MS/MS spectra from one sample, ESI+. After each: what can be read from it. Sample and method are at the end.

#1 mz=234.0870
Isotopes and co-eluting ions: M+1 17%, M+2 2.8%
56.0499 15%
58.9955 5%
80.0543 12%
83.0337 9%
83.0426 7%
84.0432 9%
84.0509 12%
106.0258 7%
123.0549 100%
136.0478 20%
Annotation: Small ions: 56.0499 C3H6N+. Tentative formulas, best first: C11H12N3O3+ 0.47. Retention 7.6 min.

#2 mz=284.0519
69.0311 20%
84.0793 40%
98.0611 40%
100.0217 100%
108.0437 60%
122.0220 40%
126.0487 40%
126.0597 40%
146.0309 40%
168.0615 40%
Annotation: Composition C8H15NO8P+; not identified further. A better scan would help confirm this. The spectrum may be mixed. Retention 7.6 min.

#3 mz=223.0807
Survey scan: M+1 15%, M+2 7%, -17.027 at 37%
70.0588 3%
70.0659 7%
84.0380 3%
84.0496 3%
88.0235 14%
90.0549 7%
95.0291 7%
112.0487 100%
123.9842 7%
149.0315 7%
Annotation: Small ions: 90.0549 C3H8NO2+, 70.0659 C4H8N+. Retention 7.6 min.

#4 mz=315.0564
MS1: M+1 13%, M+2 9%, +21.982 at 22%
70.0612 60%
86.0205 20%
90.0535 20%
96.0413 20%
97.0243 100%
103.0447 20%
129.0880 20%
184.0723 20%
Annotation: Ion formula probably C8H16N2O9P+. A better scan would help confirm this. Retention 7.6 min.

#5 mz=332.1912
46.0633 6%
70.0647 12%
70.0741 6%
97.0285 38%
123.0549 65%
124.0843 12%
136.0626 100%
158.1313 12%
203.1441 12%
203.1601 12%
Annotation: Small ions: 70.0647 C4H8N+. The spectrum may be mixed. Retention 7.6 min.

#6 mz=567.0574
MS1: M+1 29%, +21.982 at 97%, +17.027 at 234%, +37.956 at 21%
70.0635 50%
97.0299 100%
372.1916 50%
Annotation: Composition C15H25N2O17P2+; not identified further. Likely class: Pyrimidine nucleotides. A better scan would help confirm this. Estimated probability 0.98. Retention 7.6 min.
Ranked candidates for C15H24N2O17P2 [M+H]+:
  Uridine diphosphate glucose, O=c1nc(O)ccn1C1OC(COP(=O)(O)OP(=O)(O)OC2OC(CO)C(O)C(O)C2O)C(O)C1O, p=43%
  O=c1ccn(C2OC(COP(=O)(O)OP(=O)(O)OC3OC(C(O)CO)C(O)C3O)C(O)C2O)c(=O)[nH]1, p=7%
  O=c1ccn(C2OC(COP(=O)(O)OP(=O)(O)OCC3(O)OC(CO)C(O)C3O)C(O)C2O)c(=O)[nH]1, p=3%
  none of these, p=47%

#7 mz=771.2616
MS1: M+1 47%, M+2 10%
204.0805 100% = C15H10N+
768.8433 100%
Annotation: Tentatively Glycan Man2a, CC(=O)NC1C(O)OC(CO)C(OC2OC(CO)C(OC3OC(COC4OC(CO)C(O)C(O)C4O)C(O)C(O)C3O)C(O)C2NC(C)=O)C1O or a related isomer (C28H48N2O21, [M+Na]+). This ion alone may not settle the call. Estimated probability 0.66. Retention 7.6 min.

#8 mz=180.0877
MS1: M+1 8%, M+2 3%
69.0415 19%
83.0631 19%
93.0449 19% = C5H5N2+ loss of C2H5N3O
107.0221 87%
110.0746 24%
135.0660 100% = C6H7N4+ loss of CH3NO
138.0646 46% = C6H8N3O+ loss of CH2N2
152.0537 23%
163.0567 38%
165.0654 45%
Annotation: C7H10N5O+; most likely C7H9N5O as [M+H]+. No structure assigned. A better scan would help confirm this. Estimated probability 0.80. Retention 7.6 min.

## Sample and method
Species: Homo sapiens
MS platform: ABI Sciex 6600 TripleTOF
Run details: strain: PLC/PRF/5 (PLC) hepatocellular carcinoma cell line; material: Cultured cells; genotype: wild type; chromatography: HILIC; ACQUITY UPLC BEH Amide (100 x 2.1mm,1.7um)
Project: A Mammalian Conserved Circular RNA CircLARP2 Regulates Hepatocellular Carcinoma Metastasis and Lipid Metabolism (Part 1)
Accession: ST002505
